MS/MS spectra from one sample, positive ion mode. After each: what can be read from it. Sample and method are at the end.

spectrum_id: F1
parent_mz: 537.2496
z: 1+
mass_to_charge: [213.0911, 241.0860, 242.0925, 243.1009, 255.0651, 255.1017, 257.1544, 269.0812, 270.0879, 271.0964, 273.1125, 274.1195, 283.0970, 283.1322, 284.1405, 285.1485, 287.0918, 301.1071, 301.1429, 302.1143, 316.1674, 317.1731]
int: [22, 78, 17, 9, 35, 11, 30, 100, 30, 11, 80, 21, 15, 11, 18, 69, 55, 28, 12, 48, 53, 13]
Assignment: Ion formula probably C31H37O8+. Estimated probability 0.57. Elutes at 6.4 min.

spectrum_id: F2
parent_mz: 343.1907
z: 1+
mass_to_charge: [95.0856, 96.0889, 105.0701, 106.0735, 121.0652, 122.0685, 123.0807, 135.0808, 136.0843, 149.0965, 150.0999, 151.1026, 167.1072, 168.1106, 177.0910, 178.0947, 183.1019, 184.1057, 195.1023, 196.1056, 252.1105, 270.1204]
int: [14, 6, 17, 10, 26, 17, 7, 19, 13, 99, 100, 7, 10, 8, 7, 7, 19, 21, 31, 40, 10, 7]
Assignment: Ion formula probably C21H27O4+. This ion alone may not settle the call. Estimated probability 0.62. Elutes at 6.6 min.

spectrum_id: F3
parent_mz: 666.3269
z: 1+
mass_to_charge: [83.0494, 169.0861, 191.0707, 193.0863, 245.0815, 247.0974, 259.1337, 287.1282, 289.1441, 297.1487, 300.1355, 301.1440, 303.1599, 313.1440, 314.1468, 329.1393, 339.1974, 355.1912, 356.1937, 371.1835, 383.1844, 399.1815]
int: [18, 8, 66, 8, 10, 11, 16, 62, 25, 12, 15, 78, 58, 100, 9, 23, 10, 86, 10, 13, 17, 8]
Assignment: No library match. Ranked ion formulas (unconfirmed): C30H53NO13P+ 0.54; C35H49NNaO10+ 0.15. Under C30H53NO13P+: fragments: 355.1912 C22H27O4+, 313.1440 C19H21O4+, 301.1440 C18H21O4+. Elutes at 6.7 min.

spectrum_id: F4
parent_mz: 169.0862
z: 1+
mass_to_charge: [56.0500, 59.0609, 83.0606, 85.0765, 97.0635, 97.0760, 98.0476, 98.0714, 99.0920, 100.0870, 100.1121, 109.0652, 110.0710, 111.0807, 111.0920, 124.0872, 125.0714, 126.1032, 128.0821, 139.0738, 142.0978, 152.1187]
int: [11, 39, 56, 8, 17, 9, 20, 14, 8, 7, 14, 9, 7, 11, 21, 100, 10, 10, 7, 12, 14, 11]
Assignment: Ion formula probably C9H13O3+. May be an in-source fragment. Elutes at 9.6 min.

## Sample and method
Organism or sample type: Homo sapiens
Acquired on: Q Exactive
Treatment: peroxymonosulfate bleaching
Method: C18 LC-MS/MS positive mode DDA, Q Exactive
Material: tooth crown (enamel and dentin)
Study: phase 3 300 human teeth samples
Repository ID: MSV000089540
